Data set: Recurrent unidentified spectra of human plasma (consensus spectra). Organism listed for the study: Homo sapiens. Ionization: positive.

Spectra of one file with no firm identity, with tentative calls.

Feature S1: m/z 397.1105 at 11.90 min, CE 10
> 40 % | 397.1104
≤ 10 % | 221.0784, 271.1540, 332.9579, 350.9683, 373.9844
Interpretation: Neutral losses: C6H8O6 to 221.0784. Tentative composition C16H22NaO10+.

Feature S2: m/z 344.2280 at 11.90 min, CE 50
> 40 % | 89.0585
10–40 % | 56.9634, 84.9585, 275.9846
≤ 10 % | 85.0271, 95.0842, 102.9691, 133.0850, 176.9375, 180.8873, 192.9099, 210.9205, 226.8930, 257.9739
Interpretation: Tentative composition C14H34NO8+.

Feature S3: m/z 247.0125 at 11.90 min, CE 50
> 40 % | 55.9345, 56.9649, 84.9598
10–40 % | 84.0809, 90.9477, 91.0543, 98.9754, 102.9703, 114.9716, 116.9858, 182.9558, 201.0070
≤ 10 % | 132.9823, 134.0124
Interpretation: Probably not a sample metabolite as such: calcium adduct ion, CaC7H11O7+. (p = 0.53)
